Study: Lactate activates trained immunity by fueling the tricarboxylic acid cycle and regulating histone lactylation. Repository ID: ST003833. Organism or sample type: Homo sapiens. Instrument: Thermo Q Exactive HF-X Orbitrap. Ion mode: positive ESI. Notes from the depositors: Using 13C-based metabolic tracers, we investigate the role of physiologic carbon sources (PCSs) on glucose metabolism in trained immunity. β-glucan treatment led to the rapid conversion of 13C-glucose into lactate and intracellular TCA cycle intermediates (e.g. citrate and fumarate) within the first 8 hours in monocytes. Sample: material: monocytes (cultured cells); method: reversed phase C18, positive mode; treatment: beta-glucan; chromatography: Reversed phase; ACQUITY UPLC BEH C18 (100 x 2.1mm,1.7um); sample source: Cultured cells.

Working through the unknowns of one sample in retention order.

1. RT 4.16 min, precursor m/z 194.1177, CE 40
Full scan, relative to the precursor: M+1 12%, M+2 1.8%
(58.065;1792) "C3H8N+"
(107.049;1747) "C7H7O+ (C4H9NO lost)"
(116.968;338)
(135.044;9961) "C8H7O2+ (C3H9N lost)"
(188.925;475)
(194.118;10000) "C11H16NO2+ precursor"
Call: Tentatively (4-carboxyphenyl)methyl-trimethylazanium, C[N+](C)(C)Cc1ccc(C(=O)O)cc1 (C11H16NO2, [M]+). Confidence 0.57.
Candidates for C11H16NO2 [M]+, with the chance of each: (4-carboxyphenyl)methyl-trimethylazanium, C[N+](C)(C)Cc1ccc(C(=O)O)cc1 (57%); (3-carboxyphenyl)methyl-trimethylazanium, C[N+](C)(C)Cc1cccc(C(=O)O)c1 (6%); other (37%)

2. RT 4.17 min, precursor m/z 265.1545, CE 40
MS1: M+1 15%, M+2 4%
(55.055;994) "C4H7+"
(69.070;384)
(72.081;10000) "C4H10N+"
(120.081;1537) "C8H10N+"
(166.086;1498) "C9H12NO2+ (C5H9NO lost)"
(176.914;213)
(265.154;280) "C14H21N2O3+ precursor"
Call: [M+H]+ of C14H20N2O3; probably Valylphenylalanine, CC(C)C(N)C(=O)NC(Cc1ccccc1)C(=O)O or a near isomer. Confidence 0.77.
Candidates for C14H20N2O3 [M+H]+, with the chance of each: Valylphenylalanine, CC(C)C(N)C(=O)NC(Cc1ccccc1)C(=O)O (77%); other (23%)

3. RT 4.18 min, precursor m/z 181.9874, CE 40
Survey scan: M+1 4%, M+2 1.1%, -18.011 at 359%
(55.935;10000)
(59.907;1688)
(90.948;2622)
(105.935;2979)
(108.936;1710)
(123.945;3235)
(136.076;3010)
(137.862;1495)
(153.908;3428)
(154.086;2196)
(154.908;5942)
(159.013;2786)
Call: Reads as inorganic or metal-containing ion. Confidence 0.80.

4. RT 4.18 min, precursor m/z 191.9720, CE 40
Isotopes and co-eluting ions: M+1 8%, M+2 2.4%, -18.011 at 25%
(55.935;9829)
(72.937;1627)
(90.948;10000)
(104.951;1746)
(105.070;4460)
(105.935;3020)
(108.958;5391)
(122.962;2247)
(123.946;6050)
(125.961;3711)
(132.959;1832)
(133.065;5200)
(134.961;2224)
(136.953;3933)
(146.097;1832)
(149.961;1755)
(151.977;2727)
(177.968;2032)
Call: Reads as inorganic or metal-containing ion. Confidence 0.80.

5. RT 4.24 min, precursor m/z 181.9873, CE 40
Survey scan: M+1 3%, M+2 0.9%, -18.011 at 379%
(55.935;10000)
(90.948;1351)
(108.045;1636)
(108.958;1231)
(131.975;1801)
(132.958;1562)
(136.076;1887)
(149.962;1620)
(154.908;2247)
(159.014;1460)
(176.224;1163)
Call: Reads as inorganic or metal-containing ion. Confidence 0.80.

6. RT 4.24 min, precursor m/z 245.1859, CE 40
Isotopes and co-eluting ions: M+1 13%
(86.096;10000) "C5H12N+"
(98.903;212)
(132.102;515) "C6H14NO2+"
(184.880;223)
(185.107;645)
(199.180;306)
(227.085;399)
(227.117;344)
(245.186;681) "C12H25N2O3+ precursor"
Call: Ion C12H25N2O3+, likely [M+H]+ of C12H24N2O3; structure open. Likely class: Carboxylic acids and derivatives. Confidence 0.98.
Candidates for C12H24N2O3 [M+H]+, with the chance of each: Leucylleucine, CC(C)CC(N)C(=O)NC(CC(C)C)C(=O)O (30%); H-Leu-Ile-OH, CCC(C)C(NC(=O)C(N)CC(C)C)C(=O)O (4%); H-Ile-Leu-OH, CCC(C)C(N)C(=O)NC(CC(C)C)C(=O)O (3%); other (63%)

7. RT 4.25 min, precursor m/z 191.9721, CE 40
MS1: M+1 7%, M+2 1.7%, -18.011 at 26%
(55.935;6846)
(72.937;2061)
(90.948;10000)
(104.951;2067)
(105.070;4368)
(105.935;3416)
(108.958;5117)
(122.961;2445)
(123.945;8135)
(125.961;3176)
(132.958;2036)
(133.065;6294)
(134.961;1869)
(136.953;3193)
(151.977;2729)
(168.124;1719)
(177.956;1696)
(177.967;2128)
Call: Reads as inorganic or metal-containing ion. Confidence 0.80.

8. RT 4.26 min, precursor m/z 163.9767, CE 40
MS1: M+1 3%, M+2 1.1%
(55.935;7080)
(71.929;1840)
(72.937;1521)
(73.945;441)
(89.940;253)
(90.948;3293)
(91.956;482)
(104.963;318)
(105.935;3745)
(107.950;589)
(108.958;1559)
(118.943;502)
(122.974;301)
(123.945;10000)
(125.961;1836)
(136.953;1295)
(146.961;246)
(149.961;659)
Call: Reads as inorganic or metal-containing ion. Confidence 0.80.

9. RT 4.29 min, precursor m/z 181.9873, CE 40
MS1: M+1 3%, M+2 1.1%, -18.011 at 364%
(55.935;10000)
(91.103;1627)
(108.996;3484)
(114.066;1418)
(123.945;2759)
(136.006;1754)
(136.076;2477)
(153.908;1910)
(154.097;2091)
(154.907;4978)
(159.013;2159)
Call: Reads as inorganic or metal-containing ion. Confidence 0.80.

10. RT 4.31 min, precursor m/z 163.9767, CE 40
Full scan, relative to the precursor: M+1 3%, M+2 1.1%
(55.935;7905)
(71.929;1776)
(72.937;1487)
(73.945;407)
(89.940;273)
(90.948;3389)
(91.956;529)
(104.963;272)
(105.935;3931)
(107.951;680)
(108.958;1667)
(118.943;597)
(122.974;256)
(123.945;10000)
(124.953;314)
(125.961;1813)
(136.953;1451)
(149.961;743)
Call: Reads as inorganic or metal-containing ion. Confidence 0.80.

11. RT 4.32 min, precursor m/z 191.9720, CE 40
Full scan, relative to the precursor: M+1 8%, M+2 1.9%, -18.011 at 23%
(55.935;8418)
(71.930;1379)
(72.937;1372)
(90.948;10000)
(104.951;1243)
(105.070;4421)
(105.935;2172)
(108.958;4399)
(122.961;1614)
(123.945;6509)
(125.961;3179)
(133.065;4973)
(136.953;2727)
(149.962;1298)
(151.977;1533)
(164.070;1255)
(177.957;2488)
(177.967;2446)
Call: Reads as inorganic or metal-containing ion. Confidence 0.80.

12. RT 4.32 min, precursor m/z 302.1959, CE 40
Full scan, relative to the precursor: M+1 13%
(60.081;596) "C3H10N+"
(70.065;417) "C4H8N+"
(71.925;331)
(72.081;931) "C4H10N+"
(79.054;538) "C6H7+"
(81.070;7456) "C6H9+"
(85.028;1022) "C4H5O2+"
(86.097;480) "C5H12N+"
(99.080;7563) "C6H11O+"
(110.909;393)
(143.118;612)
(171.113;414)
(243.122;737) "C12H19O5+ (C3H9N lost)"
(275.224;410)
(302.196;10000) "C15H28NO5+ precursor"
Call: Ion C15H28NO5+, likely [M+H]+ of C15H27NO5; structure open. Confidence 0.73.

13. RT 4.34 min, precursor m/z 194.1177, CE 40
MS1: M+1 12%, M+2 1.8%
(58.065;1718) "C3H8N+"
(107.049;1656) "C7H7O+ (C4H9NO lost)"
(116.968;430)
(135.044;10000) "C8H7O2+ (C3H9N lost)"
(188.925;457)
(194.118;9717) "C11H16NO2+ precursor"
Call: Tentatively (4-carboxyphenyl)methyl-trimethylazanium, C[N+](C)(C)Cc1ccc(C(=O)O)cc1 (C11H16NO2, [M]+). Confidence 0.57.
Candidates for C11H16NO2 [M]+, with the chance of each: (4-carboxyphenyl)methyl-trimethylazanium, C[N+](C)(C)Cc1ccc(C(=O)O)cc1 (57%); (3-carboxyphenyl)methyl-trimethylazanium, C[N+](C)(C)Cc1cccc(C(=O)O)c1 (6%); other (37%)

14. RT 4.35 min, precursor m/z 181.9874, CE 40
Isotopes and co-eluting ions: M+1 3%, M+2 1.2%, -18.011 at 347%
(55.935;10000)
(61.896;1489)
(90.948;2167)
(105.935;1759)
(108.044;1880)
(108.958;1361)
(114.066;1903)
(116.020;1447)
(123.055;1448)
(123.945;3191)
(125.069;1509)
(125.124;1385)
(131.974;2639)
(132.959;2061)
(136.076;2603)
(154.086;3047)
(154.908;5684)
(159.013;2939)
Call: Reads as inorganic or metal-containing ion. Confidence 0.80.

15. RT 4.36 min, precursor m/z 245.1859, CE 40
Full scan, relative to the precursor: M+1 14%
(69.070;1135) "C5H9+"
(86.096;10000) "C5H12N+"
(103.120;251)
(122.969;218)
(144.044;238)
(245.186;424) "C12H25N2O3+ precursor"
Call: Ion C12H25N2O3+, likely [M+H]+ of C12H24N2O3; structure open. Likely class: Carboxylic acids and derivatives. Confidence 0.77.
Candidates for C12H24N2O3 [M+H]+, with the chance of each: Leucylleucine, CC(C)CC(N)C(=O)NC(CC(C)C)C(=O)O (30%); H-Leu-Ile-OH, CCC(C)C(NC(=O)C(N)CC(C)C)C(=O)O (10%); Isoleucylisoleucine, CCC(C)C(N)C(=O)NC(C(=O)O)C(C)CC (7%); H-Ile-Leu-OH, CCC(C)C(N)C(=O)NC(CC(C)C)C(=O)O (4%); 2-(2-aminohexanoylamino)-4-methylpentanoic acid, CCCCC(N)C(=O)NC(CC(C)C)C(=O)O (3%); other (46%)

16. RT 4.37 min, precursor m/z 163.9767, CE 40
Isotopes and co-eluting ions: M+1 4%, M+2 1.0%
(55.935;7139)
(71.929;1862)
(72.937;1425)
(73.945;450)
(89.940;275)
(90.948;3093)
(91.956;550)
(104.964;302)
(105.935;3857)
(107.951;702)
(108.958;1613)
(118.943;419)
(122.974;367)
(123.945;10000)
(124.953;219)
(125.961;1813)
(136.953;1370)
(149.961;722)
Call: Reads as inorganic or metal-containing ion. Confidence 0.80.

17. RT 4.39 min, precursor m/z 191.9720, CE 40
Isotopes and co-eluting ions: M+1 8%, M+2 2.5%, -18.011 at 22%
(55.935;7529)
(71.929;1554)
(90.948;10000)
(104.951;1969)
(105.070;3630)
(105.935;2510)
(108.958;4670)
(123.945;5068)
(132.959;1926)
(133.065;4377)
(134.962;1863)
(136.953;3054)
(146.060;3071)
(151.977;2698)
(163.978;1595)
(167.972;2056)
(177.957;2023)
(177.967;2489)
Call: Reads as inorganic or metal-containing ion. Confidence 0.80.

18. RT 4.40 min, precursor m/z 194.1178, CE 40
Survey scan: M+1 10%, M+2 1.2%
(58.065;1810) "C3H8N+"
(107.049;1669) "C7H7O+ (C4H9NO lost)"
(116.968;399)
(135.044;10000) "C8H7O2+ (C3H9N lost)"
(188.925;410)
(194.118;9072) "C11H16NO2+ precursor"
Call: Tentatively (4-carboxyphenyl)methyl-trimethylazanium, C[N+](C)(C)Cc1ccc(C(=O)O)cc1 (C11H16NO2, [M]+). Confidence 0.58.
Candidates for C11H16NO2 [M]+, with the chance of each: (4-carboxyphenyl)methyl-trimethylazanium, C[N+](C)(C)Cc1ccc(C(=O)O)cc1 (58%); (3-carboxyphenyl)methyl-trimethylazanium, C[N+](C)(C)Cc1cccc(C(=O)O)c1 (6%); other (36%)

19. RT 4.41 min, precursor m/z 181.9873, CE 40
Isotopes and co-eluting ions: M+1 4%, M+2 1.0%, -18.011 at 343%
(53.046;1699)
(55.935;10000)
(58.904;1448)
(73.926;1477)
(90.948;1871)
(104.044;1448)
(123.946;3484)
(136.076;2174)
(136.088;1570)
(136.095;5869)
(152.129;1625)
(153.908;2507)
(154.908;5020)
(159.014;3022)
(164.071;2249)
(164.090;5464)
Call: Reads as inorganic or metal-containing ion. Confidence 0.80.

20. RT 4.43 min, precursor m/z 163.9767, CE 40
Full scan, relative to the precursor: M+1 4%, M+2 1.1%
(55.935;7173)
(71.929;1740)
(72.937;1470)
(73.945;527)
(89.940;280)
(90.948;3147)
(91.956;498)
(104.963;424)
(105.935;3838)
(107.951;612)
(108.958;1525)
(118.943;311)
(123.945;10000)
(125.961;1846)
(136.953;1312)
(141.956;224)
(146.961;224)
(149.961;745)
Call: Reads as inorganic or metal-containing ion. Confidence 0.80.

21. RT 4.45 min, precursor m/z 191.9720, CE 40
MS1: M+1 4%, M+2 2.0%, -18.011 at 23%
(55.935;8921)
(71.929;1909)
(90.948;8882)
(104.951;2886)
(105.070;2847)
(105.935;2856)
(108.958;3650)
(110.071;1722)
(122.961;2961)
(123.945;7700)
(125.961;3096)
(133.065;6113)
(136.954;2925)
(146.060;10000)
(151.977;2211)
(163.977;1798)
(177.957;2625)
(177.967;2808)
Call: Reads as inorganic or metal-containing ion. Confidence 0.80.

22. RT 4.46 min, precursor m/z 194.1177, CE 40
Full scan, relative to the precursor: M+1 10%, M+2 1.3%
(58.065;1547) "C3H8N+"
(107.049;1814) "C7H7O+ (C4H9NO lost)"
(116.968;355)
(135.044;10000) "C8H7O2+ (C3H9N lost)"
(188.925;363)
(194.118;8975) "C11H16NO2+ precursor"
Call: Tentatively (4-carboxyphenyl)methyl-trimethylazanium, C[N+](C)(C)Cc1ccc(C(=O)O)cc1 (C11H16NO2, [M]+). Confidence 0.58.
Candidates for C11H16NO2 [M]+, with the chance of each: (4-carboxyphenyl)methyl-trimethylazanium, C[N+](C)(C)Cc1ccc(C(=O)O)cc1 (58%); (3-carboxyphenyl)methyl-trimethylazanium, C[N+](C)(C)Cc1cccc(C(=O)O)c1 (6%); other (36%)

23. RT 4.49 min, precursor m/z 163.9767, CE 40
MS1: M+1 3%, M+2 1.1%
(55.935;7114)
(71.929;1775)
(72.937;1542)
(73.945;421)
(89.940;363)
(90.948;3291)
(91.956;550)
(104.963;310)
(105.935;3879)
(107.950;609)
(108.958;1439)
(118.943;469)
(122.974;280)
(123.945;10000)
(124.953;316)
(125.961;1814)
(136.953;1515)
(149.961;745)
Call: Reads as inorganic or metal-containing ion. Confidence 0.80.

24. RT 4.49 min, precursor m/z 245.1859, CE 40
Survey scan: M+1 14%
(86.096;10000) "C5H12N+"
(132.102;321)
(199.181;226)
(245.186;662) "C12H25N2O3+ precursor"
Call: Tentatively Leucylleucine, CC(C)CC(N)C(=O)NC(CC(C)C)C(=O)O or a related isomer (C12H24N2O3, [M+H]+). Likely class: Carboxylic acids and derivatives. Confidence 0.53.
Candidates for C12H24N2O3 [M+H]+, with the chance of each: Leucylleucine, CC(C)CC(N)C(=O)NC(CC(C)C)C(=O)O (53%); H-Leu-Ile-OH, CCC(C)C(NC(=O)C(N)CC(C)C)C(=O)O (7%); H-Ile-Leu-OH, CCC(C)C(N)C(=O)NC(CC(C)C)C(=O)O (4%); other (36%)

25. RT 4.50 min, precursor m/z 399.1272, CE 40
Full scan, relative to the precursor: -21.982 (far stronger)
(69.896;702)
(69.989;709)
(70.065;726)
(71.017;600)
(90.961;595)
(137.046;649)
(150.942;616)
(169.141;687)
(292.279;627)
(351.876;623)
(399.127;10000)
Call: Ion formula C17H20N4NaO6+; adduct and structure open. This ion alone may not settle the call.
